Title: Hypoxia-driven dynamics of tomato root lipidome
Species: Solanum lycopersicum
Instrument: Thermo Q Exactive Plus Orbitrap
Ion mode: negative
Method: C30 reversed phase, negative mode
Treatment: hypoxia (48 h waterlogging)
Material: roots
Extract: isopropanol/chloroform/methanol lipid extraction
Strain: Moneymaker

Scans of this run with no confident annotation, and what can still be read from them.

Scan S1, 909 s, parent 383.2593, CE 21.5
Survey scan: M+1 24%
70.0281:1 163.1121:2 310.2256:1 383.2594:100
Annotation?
Ion formula probably C25H35O3-.

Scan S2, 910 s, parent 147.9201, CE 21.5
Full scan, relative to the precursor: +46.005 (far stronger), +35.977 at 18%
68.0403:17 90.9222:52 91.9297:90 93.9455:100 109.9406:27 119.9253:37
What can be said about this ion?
Likely inorganic or metal-containing ion. Confidence 0.80.

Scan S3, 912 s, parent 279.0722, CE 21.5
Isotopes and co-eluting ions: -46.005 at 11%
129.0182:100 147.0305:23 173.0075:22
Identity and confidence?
Ion formula probably C10H15O9-.

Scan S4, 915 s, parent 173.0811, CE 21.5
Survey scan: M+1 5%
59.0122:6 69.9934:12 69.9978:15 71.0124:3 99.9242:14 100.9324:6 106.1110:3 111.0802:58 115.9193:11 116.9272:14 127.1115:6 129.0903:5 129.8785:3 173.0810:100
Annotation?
Likely inorganic or metal-containing ion. A better scan would help confirm this. Confidence 0.78.

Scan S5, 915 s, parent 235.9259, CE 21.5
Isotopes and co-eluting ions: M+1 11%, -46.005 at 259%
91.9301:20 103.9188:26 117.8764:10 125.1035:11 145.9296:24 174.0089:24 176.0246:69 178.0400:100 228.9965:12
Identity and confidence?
Likely inorganic or metal-containing ion. A better scan would help confirm this. Confidence 0.78.

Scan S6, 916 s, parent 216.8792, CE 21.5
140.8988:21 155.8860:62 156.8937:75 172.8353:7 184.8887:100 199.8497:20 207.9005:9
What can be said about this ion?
Likely inorganic or metal-containing ion. Confidence 0.80.

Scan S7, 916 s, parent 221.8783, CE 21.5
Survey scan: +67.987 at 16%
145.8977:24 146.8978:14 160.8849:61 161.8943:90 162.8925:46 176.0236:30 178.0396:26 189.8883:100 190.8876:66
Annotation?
Likely inorganic or metal-containing ion. Confidence 0.80.

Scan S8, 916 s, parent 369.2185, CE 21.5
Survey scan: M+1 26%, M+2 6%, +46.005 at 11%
53.0317:13 68.9745:11 82.0497:10 100.0468:12 233.1658:70[C14H21N2O-] 295.1823:100[C19H23N2O- (loss of C3H6O2)]
Identity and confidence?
Ion formula probably C22H29N2O3-. A better scan would help confirm this. Confidence 0.74.

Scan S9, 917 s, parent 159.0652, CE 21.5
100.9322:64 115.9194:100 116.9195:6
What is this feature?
Likely inorganic or metal-containing ion. Confidence 0.80. The spectrum may be mixed.

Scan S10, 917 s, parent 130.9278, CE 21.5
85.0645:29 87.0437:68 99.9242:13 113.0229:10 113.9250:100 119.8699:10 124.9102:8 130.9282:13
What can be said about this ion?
Likely inorganic or metal-containing ion. Confidence 0.80. The spectrum may be mixed.

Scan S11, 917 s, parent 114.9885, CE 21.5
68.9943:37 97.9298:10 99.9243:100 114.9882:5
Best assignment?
Likely inorganic or metal-containing ion. A better scan would help confirm this. Confidence 0.78. The spectrum may be mixed.

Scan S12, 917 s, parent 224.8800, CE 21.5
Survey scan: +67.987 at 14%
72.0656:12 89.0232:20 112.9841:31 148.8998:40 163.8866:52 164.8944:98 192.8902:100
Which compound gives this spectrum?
Likely inorganic or metal-containing ion. Confidence 0.80.

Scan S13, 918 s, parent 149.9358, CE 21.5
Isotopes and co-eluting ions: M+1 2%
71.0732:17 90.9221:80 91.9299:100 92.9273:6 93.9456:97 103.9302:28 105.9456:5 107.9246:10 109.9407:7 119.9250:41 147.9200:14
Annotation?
Likely inorganic or metal-containing ion. Confidence 0.80.

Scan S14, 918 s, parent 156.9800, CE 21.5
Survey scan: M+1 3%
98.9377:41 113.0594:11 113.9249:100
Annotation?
Likely inorganic or metal-containing ion. Confidence 0.80.

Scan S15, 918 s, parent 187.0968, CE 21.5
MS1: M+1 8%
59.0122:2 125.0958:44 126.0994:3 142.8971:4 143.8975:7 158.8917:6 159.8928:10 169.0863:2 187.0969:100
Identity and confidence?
Likely inorganic or metal-containing ion. A better scan would help confirm this. Confidence 0.78.
